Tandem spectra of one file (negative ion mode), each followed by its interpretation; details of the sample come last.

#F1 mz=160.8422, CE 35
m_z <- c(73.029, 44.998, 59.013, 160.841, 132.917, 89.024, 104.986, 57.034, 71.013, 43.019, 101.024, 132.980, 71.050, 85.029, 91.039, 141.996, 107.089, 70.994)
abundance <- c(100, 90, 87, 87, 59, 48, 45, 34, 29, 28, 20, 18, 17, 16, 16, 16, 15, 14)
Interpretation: Unknown. RT 298 s.

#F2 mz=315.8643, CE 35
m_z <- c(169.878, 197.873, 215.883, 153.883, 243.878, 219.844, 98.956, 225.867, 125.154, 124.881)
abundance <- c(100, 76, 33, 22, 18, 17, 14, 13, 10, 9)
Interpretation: Reads as inorganic or metal-containing ion. Confidence 0.80. RT 298 s.

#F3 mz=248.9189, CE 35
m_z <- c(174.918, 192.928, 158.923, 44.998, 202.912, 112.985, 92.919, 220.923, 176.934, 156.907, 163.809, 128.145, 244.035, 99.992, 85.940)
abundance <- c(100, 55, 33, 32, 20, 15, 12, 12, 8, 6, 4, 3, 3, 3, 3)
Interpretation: Reads as inorganic or metal-containing ion. Confidence 0.80. RT 298 s.

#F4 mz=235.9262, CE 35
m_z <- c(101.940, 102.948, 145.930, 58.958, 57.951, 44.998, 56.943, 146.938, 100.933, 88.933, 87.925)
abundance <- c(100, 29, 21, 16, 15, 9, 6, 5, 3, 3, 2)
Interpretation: Reads as inorganic or metal-containing ion. Confidence 0.80. RT 298 s.

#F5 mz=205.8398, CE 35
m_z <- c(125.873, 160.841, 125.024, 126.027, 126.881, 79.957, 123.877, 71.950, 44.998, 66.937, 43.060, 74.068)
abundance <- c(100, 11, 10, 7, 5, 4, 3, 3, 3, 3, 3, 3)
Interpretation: Reads as inorganic or metal-containing ion. Confidence 0.80. RT 299 s.

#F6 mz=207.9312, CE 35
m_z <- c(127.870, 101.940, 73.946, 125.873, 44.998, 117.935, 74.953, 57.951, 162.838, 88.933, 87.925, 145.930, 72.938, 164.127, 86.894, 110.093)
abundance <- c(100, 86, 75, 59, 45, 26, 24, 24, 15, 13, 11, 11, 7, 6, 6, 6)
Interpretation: Reads as inorganic or metal-containing ion. Confidence 0.80. RT 299 s.

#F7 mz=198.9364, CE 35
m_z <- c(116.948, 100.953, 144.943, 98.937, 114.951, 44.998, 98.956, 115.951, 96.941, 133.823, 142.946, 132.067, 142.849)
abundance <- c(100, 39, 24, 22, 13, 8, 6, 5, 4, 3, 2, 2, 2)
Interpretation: Reads as inorganic or metal-containing ion. Confidence 0.80. RT 298 s.

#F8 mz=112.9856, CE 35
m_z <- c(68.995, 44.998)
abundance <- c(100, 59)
label <- c("CF3-", NA)
Interpretation: [M-H]- of C2HF3O2, probably Trifluoroacetic acid, O=C(O)C(F)(F)F. Class: Carboxylic acids and derivatives. Confidence 0.81. RT 298 s.
Structure candidates for C2HF3O2 [M-H]-, most likely first: 0.81 Trifluoroacetic acid, O=C(O)C(F)(F)F; 0.19 other

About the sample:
Organism: Homo sapiens
Mass spectrometer: Thermo Orbitrap Fusion Lumos Tribrid
Preparation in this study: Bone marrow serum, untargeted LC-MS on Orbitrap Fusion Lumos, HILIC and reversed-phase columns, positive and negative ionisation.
Material: bone marrow serum
Treatment: CD19 CAR T cell therapy
Clinical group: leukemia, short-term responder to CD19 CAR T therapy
Method: reversed-phase negative
Time: day 28 after CAR T infusion
Data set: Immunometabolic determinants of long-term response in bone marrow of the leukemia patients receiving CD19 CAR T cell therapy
